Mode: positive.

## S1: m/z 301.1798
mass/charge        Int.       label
     93.070        14.1     C7H9+
     95.086        13.5    C7H11+
    107.086        22.0    C8H11+
    109.065        16.8    C7H9O+
    109.102        12.8    C8H13+
    119.086        17.7    C9H11+
    121.101        13.3    C9H13+
    131.086        12.2   C10H11+
    133.101        18.1   C10H13+
    135.080        12.2   C9H11O+
    143.086        12.0   C11H11+
    145.101        17.6
    157.101        18.6   C12H13+
    159.117        17.5   C12H15+
    163.076        15.0 C10H11O2+
    171.117        19.7   C13H15+
    185.133        15.7   C14H17+
    199.112        14.5  C14H15O+
    199.148        13.6   C15H19+
    213.127        14.3  C15H17O+
    240.232        21.4
    241.123        17.0 C16H17O2+
    241.159        19.4  C17H21O+
    255.175        25.7  C18H23O+
    283.108        52.3
    283.170        41.1 C19H23O2+
    283.282        33.5
    301.180       100.0 C19H25O3+ precursor
Which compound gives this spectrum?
Composition C19H25O3+; not identified further. Confidence 1.00. Eluted at 9.8 min.

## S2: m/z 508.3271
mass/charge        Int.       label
     81.071         2.2
     86.097         4.0
     93.070         2.6
    104.107       100.0  C5H14NO+
    107.086         2.6
    109.102         2.3
    119.086         2.2
    121.102         2.6
    132.102        21.6 C6H14NO2+
    133.101         2.2
    159.117         2.1
    508.327        76.5 C28H46NO7+ precursor
Annotation?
Tentatively CCC=CCC=CCC=CCC=CCC=CCC(=O)OCC(O)COC(OCC[N+](C)(C)C)C(=O)[O-] or a related isomer (C28H45NO7, [M+H]+). Confidence 0.68. Eluted at 9.6 min.
Ranked candidates for C28H45NO7 [M+H]+: 0.68 CCC=CCC=CCC=CCC=CCC=CCC(=O)OCC(O)COC(OCC[N+](C)(C)C)C(=O)[O-]; 0.32 other

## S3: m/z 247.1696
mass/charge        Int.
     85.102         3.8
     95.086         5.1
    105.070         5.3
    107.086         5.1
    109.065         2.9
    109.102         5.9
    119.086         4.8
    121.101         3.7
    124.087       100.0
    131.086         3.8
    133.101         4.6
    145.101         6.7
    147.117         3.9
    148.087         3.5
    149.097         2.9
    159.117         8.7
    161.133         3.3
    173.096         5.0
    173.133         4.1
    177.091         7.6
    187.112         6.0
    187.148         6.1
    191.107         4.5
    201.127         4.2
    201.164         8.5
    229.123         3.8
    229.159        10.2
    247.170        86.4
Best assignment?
Composition C16H23O2+; not identified further. Eluted at 10.1 min.

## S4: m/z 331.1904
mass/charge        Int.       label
     93.070         9.7     C7H9+
     95.086        11.2    C7H11+
     98.985       100.0
    105.070        10.2     C8H9+
    107.086        12.4    C8H11+
    119.086        10.2    C9H11+
    121.102        10.5    C9H13+
    133.101        10.2   C10H13+
    135.080         8.9   C9H11O+
    145.101         8.7
    157.101        10.9   C12H13+
    171.117        13.9   C13H15+
    176.989         9.6
    183.117         9.8   C14H15+
    185.133         8.4   C14H17+
    187.112         8.6  C13H15O+
    197.133         9.5   C15H17+
    213.127         9.4
    229.122        11.2 C15H17O2+
    243.138         8.4 C16H19O2+
    253.159         8.9  C18H21O+
    267.175        11.9  C19H23O+
    271.170        12.8 C18H23O2+
    285.185        20.9 C19H25O2+
    295.170        11.4 C20H23O2+
    313.144         9.4
    313.180        34.1 C20H25O3+
    331.190        70.8 C20H27O4+ precursor
What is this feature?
Composition C20H27O4+; not identified further. Confidence 1.00. Eluted at 9.4 min.

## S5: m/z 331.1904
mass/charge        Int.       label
     81.071        11.2     C6H9+
     95.086        11.9    C7H11+
    107.086        13.5    C8H11+
    119.086        14.9    C9H11+
    121.101        13.3    C9H13+
    131.086        10.8   C10H11+
    133.101        16.4   C10H13+
    145.101        11.7
    157.101        12.9   C12H13+
    159.117        12.8   C12H15+
    171.117        15.1   C13H15+
    173.096        11.7  C12H13O+
    185.133        13.0   C14H17+
    187.111        12.8
    211.148        11.0   C16H19+
    225.164        10.9   C17H21+
    229.123        11.1 C15H17O2+
    231.138        10.9 C15H19O2+
    239.143        10.9  C17H19O+
    253.159        13.2  C18H21O+
    267.175        17.4  C19H23O+
    271.135        11.1 C17H19O3+
    271.169        89.2
    285.185        32.9 C19H25O2+
    295.169        15.4 C20H23O2+
    313.143        10.8
    313.180        47.4 C20H25O3+
    331.190       100.0 C20H27O4+ precursor
What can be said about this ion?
Composition C20H27O4+; not identified further. Confidence 1.00. Eluted at 9.6 min.

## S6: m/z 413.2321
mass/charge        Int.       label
     79.055        18.2     C6H7+
     81.071        32.1     C6H9+
     93.071        25.0     C7H9+
     95.050        20.6    C6H7O+
     95.086        35.1    C7H11+
    105.070        33.6     C8H9+
    107.086        29.2    C8H11+
    109.065        25.0    C7H9O+
    109.102        34.5    C8H13+
    119.085        27.8    C9H11+
    121.101        25.4    C9H13+
    123.081        24.4   C8H11O+
    131.086        22.0   C10H11+
    133.101        33.6   C10H13+
    135.117        19.0   C10H15+
    137.096        19.3   C9H13O+
    145.102        25.1
    147.081        21.2  C10H11O+
    149.096        23.3  C10H13O+
    157.102        18.6   C12H13+
    159.081        21.4  C11H11O+
    159.118        23.9   C12H15+
    171.117        24.0   C13H15+
    173.096        23.5  C12H13O+
    183.116        24.8
    187.112        28.7  C13H15O+
    395.222        25.6 C25H31O4+
    413.234       100.0 C25H33O5+ precursor
What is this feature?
Composition C25H33O5+; not identified further. This scan alone may not settle the call. Confidence 0.91. Eluted at 10.1 min.

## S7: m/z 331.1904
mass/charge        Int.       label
     93.070        10.0     C7H9+
    105.070        12.2     C8H9+
    107.086        11.4    C8H11+
    109.065        10.3    C7H9O+
    119.086        10.5    C9H11+
    121.102        10.8    C9H13+
    131.086         9.8   C10H11+
    135.081        12.4   C9H11O+
    145.101        12.2
    157.102        11.3   C12H13+
    161.096        10.0  C11H13O+
    171.117        13.6   C13H15+
    183.117        14.7   C14H15+
    187.112        11.9  C13H15O+
    197.133        10.5   C15H17+
    201.091        10.0 C13H13O2+
    211.112         9.8  C15H15O+
    211.147        10.3
    225.128        10.1  C16H17O+
    229.122        10.6 C15H17O2+
    267.174        17.7  C19H23O+
    271.134        15.1 C17H19O3+
    271.169        22.0
    285.185        27.9
    295.169        14.6 C20H23O2+
    313.143        17.4
    313.180        50.2
    331.190       100.0 C20H27O4+ precursor
Annotation?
Composition C20H27O4+; not identified further. Confidence 1.00. Eluted at 9.3 min.

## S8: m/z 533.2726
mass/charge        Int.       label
     79.055         9.0     C6H7+
     81.071        10.8     C6H9+
     83.050         8.4    C5H7O+
     93.070        12.8     C7H9+
     95.050        10.9    C6H7O+
     95.086        16.8    C7H11+
     99.044         7.9   C5H7O2+
    105.070         7.7     C8H9+
    107.086        12.5    C8H11+
    109.065         7.4    C7H9O+
    109.102         9.6    C8H13+
    111.081        11.2   C7H11O+
    119.086        10.5    C9H11+
    121.102        13.1    C9H13+
    123.081         6.8   C8H11O+
    123.117         7.9    C9H15+
    133.102         9.3   C10H13+
    135.081        11.0   C9H11O+
    135.117         6.6   C10H15+
    145.102        11.9
    149.096         8.3  C10H13O+
    157.101        10.3   C12H13+
    159.117        11.6   C12H15+
    161.096         9.7  C11H13O+
    173.096         8.8  C12H13O+
    199.148         6.8   C15H19+
    213.127         7.5  C15H17O+
    533.275       100.0 C27H42NaO9+ precursor
Best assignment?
C27H42NaO9+; most likely C27H42O9 as [M+Na]+. No structure assigned. This ion alone may not settle the call. Confidence 0.72. Eluted at 9.8 min.

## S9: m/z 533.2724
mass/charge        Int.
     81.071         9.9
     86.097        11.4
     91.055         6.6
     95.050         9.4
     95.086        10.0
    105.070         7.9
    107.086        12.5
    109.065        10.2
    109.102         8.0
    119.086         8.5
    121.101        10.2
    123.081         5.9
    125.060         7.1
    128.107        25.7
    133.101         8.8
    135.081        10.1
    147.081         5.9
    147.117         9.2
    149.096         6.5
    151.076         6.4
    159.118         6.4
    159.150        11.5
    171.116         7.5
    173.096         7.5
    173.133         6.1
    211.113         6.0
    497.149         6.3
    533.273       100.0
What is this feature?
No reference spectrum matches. No formula scored well. Low-mass fragments fit 173.133 C13H17+, 159.150 C8H19N2O+, 159.118 C12H15+, 149.096 C10H13O+, 135.081 C9H11O+, 133.101 C10H13+, 128.107 C7H14NO+, 125.060 C7H9O2+, 123.081 C8H11O+, 121.101 C9H13+, 119.086 C9H11+, 109.102 C8H13+, 109.065 C7H9O+, 107.086 C8H11+, 105.070 C8H9+, 95.086 C7H11+, 95.050 C6H7O+, 91.055 C7H7+, 86.097 C5H12N+, 81.071 C6H9+. Commonly read as 91.055 (benzyl or tropylium), 86.097 (leucine or isoleucine immonium), though other structures fit. Eluted at 9.7 min.

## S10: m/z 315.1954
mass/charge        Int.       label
     81.071         9.6     C6H9+
     95.086        12.5    C7H11+
    105.034        10.1    C7H5O+
    107.086        10.3    C8H11+
    109.101         9.6    C8H13+
    119.086         9.5    C9H11+
    133.101        11.4   C10H13+
    145.101        11.5
    157.101        12.0   C12H13+
    159.117        10.0   C12H15+
    161.060        12.9  C10H9O2+
    171.117        12.1   C13H15+
    183.117         8.4   C14H15+
    195.118         8.7   C15H15+
    209.133        10.7   C16H17+
    213.127        12.5  C15H17O+
    223.148         9.0   C17H19+
    227.143        11.2
    241.121         8.6
    251.144         9.3  C18H19O+
    254.248        58.3
    255.137        13.3
    269.154        19.4 C18H21O2+
    269.190        10.7
    297.148        26.9
    297.185        29.6 C20H25O2+
    298.274         8.3
    315.196       100.0 C20H27O3+ precursor
Annotation?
Composition C20H27O3+; not identified further. Confidence 0.99. Eluted at 9.4 min.

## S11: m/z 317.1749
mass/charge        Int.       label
    105.070        13.6     C8H9+
    107.086        21.9    C8H11+
    109.101        12.5    C8H13+
    119.086        19.7    C9H11+
    121.101        15.6    C9H13+
    133.102        17.8   C10H13+
    145.101        15.7
    157.101        16.7   C12H13+
    159.117        16.4   C12H15+
    171.117        20.2   C13H15+
    173.096        12.9  C12H13O+
    183.117        14.7   C14H15+
    187.112        14.4  C13H15O+
    197.133        15.1   C15H17+
    211.149        19.8   C16H19+
    215.107        15.5 C14H15O2+
    225.163        15.3
    229.123        13.0 C15H17O2+
    229.159        13.2  C16H21O+
    239.142        13.7
    243.138        19.0 C16H19O2+
    253.159        24.8  C18H21O+
    254.162        22.3
    257.154        58.2 C17H21O2+
    271.169        34.7 C18H23O2+
    299.164        51.7 C19H23O3+
    299.200        31.7
    317.174       100.0 C19H25O4+ precursor
What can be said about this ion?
C19H25O4+; most likely C19H24O4 as [M+H]+. No structure assigned. Confidence 0.74. Eluted at 9.4 min.

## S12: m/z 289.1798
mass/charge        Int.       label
     95.086        10.2    C7H11+
    107.086         8.8    C8H11+
    119.086        10.9    C9H11+
    133.101        11.0   C10H13+
    137.096        11.3   C9H13O+
    145.101        13.0
    151.075        10.1  C9H11O2+
    159.117        13.5   C12H15+
    171.117        12.0   C13H15+
    173.096        13.4  C12H13O+
    173.133        20.3   C13H17+
    183.117        10.8   C14H15+
    185.133        14.6   C14H17+
    187.112        17.1  C13H15O+
    201.127        10.4  C14H17O+
    211.113         8.6  C15H15O+
    211.148        10.1   C16H19+
    215.107        13.5 C14H15O2+
    225.163         9.8
    229.124        14.8 C15H17O2+
    229.159        26.0  C16H21O+
    231.138        12.3 C15H19O2+
    233.117         8.8 C14H17O3+
    243.174        29.1  C17H23O+
    257.118         8.6
    271.134         9.7
    271.169        59.7
    289.180       100.0 C18H25O3+ precursor
Identity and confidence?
Composition C18H25O3+; not identified further. Confidence 0.98. Eluted at 9.7 min.
Ranked candidates for C18H24O3 [M+H]+: 0.12 CC(=O)C=CC=C(C)C=CC1=C(C)C(=O)C(O)CC1(C)C; 0.88 other

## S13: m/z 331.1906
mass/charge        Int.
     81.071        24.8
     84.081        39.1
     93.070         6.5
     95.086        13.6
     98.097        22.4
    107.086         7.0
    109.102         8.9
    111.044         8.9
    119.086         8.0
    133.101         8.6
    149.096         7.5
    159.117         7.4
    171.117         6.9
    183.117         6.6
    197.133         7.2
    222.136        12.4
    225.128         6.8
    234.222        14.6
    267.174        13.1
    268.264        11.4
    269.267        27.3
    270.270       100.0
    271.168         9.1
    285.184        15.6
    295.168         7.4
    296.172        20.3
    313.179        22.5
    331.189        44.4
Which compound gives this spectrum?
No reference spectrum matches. No formula scored well. Low-mass fragments fit 171.117 C13H15+, 149.096 C10H13O+, 133.101 C10H13+, 119.086 C9H11+, 111.044 C6H7O2+, 109.102 C8H13+, 107.086 C8H11+, 98.097 C6H12N+, 95.086 C7H11+, 93.070 C7H9+, 84.081 C5H10N+, 81.071 C6H9+. Commonly read as 84.081 (lysine or pipecolate immonium), though other structures fit. Eluted at 9.7 min.

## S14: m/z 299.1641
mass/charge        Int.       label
     95.050        10.2    C6H7O+
     95.086        11.8    C7H11+
    105.070         8.9     C8H9+
    107.086        14.0    C8H11+
    119.086        10.6    C9H11+
    121.102        10.7    C9H13+
    133.101         7.9   C10H13+
    137.060        13.2   C8H9O2+
    157.101        10.1   C12H13+
    159.021        48.1
    159.117         7.8   C12H15+
    169.101         8.0   C13H13+
    171.117         8.3   C13H15+
    183.117         9.5   C14H15+
    197.096         8.0  C14H13O+
    197.133         8.8   C15H17+
    211.111         8.3
    211.148        10.1   C16H19+
    215.107         8.6 C14H15O2+
    225.127        10.3  C16H17O+
    225.163         8.5
    229.099         9.7
    239.106        10.0
    239.143        13.0  C17H19O+
    253.159        21.5  C18H21O+
    281.118        10.1
    281.154        23.5 C19H21O2+
    299.164       100.0 C19H23O3+ precursor
Annotation?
Composition C19H23O3+; not identified further. Confidence 1.00. Eluted at 9.5 min.

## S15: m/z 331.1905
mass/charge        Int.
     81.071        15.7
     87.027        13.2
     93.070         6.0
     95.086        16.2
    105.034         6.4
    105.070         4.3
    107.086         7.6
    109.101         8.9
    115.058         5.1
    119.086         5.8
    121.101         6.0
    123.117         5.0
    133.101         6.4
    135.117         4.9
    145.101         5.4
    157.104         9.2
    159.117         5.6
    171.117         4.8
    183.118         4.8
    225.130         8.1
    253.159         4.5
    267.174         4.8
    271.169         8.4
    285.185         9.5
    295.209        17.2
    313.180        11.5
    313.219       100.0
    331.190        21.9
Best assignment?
Composition C20H27O4+; not identified further. Some main peaks are unassigned, so the spectrum may be mixed. Eluted at 9.8 min.

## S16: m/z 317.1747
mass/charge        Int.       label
     81.070        17.4     C6H9+
     93.070        16.7     C7H9+
     95.086        21.0    C7H11+
    107.086        25.7    C8H11+
    109.102        17.3    C8H13+
    119.086        19.9    C9H11+
    121.101        19.9    C9H13+
    131.086        18.7   C10H11+
    133.101        22.7   C10H13+
    145.101        17.7
    157.101        20.6   C12H13+
    159.117        18.3   C12H15+
    171.117        19.6   C13H15+
    183.117        19.0   C14H15+
    185.133        17.6   C14H17+
    197.133        17.0   C15H17+
    201.128        16.9  C14H17O+
    211.148        20.4   C16H19+
    225.164        16.3   C17H21+
    239.143        23.1  C17H19O+
    243.137        16.0
    253.160        17.3  C18H21O+
    257.153        30.9
    271.170        53.8 C18H23O2+
    299.128        15.9
    299.165        58.1 C19H23O3+
    299.201        17.3
    317.175       100.0 C19H25O4+ precursor
What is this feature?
C19H25O4+; most likely C19H24O4 as [M+H]+. No structure assigned. Confidence 0.74. Eluted at 9.3 min.

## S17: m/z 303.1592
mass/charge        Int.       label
     81.071        20.7     C6H9+
     95.086        19.3    C7H11+
    107.086        20.4    C8H11+
    119.086        25.9    C9H11+
    121.101        18.6    C9H13+
    133.101        23.9   C10H13+
    145.101        21.1
    147.117        17.1   C11H15+
    157.101        23.5   C12H13+
    159.117        16.9   C12H15+
    161.096        16.6  C11H13O+
    171.117        19.9   C13H15+
    173.096        18.8  C12H13O+
    183.117        16.9   C14H15+
    185.133        18.2   C14H17+
    187.112        19.7  C13H15O+
    197.133        24.6   C15H17+
    201.127        16.9
    211.149        17.2   C16H19+
    215.143        17.6  C15H19O+
    225.127        24.9  C16H17O+
    239.143        22.5  C17H19O+
    243.138        36.2 C16H19O2+
    257.154        44.3 C17H21O2+
    257.190        25.9
    285.149        44.0 C18H21O3+
    285.185        48.4
    303.159       100.0 C18H23O4+ precursor
Which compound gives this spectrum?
Composition C18H23O4+; not identified further. Confidence 1.00. Eluted at 9.4 min.

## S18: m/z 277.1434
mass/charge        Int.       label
     81.070        23.0     C6H9+
     95.086        27.8    C7H11+
    105.070        29.8     C8H9+
    107.086        30.0    C8H11+
    119.086        35.6    C9H11+
    121.101        31.1    C9H13+
    133.101        36.0   C10H13+
    135.080        25.7   C9H11O+
    145.101        32.0
    147.117        28.7   C11H15+
    157.101        32.7   C12H13+
    159.117        43.3   C12H15+
    161.096        35.8  C11H13O+
    171.117        40.6   C13H15+
    173.133        29.9   C13H17+
    175.112        31.3  C12H15O+
    189.092        27.5 C12H13O2+
    189.128        26.8  C13H17O+
    203.107        30.3 C13H15O2+
    217.123        53.4 C14H17O2+
    217.158        27.0
    231.139        43.9 C15H19O2+
    231.174        49.0
    241.122        60.7
    245.116        23.2
    259.133        45.9 C16H19O3+
    259.169        88.6
    277.144       100.0 C16H21O4+ precursor
Identity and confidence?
Composition C16H21O4+; not identified further. Confidence 0.98. Eluted at 9.3 min.

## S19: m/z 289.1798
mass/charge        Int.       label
     81.071         5.7     C6H9+
     95.086         6.5    C7H11+
    107.086         5.9    C8H11+
    109.065         4.8    C7H9O+
    109.102         9.2    C8H13+
    119.086         7.0    C9H11+
    121.102         5.2    C9H13+
    123.117         6.4    C9H15+
    133.102         7.1   C10H13+
    145.101         8.2
    147.117         4.9   C11H15+
    159.081         4.7  C11H11O+
    159.117         6.1   C12H15+
    161.133        11.3   C12H17+
    169.102         5.2   C13H13+
    171.117         4.7   C13H15+
    173.096         5.9  C12H13O+
    187.112         5.3  C13H15O+
    187.148         6.0   C14H19+
    201.164         4.8   C15H21+
    211.149         5.5   C16H19+
    219.102         5.7 C13H15O3+
    229.159        15.9  C16H21O+
    247.170        10.2 C16H23O2+
    253.158         8.0
    271.171         9.4 C18H23O2+
    271.207         6.0
    289.181       100.0 C18H25O3+ precursor
What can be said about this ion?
C18H25O3+; most likely C18H24O3 as [M+H]+. No structure assigned. Confidence 0.76. Eluted at 10.6 min.

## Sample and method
Source given for the study: environmental samples
MS platform: Q Exactive
Preparation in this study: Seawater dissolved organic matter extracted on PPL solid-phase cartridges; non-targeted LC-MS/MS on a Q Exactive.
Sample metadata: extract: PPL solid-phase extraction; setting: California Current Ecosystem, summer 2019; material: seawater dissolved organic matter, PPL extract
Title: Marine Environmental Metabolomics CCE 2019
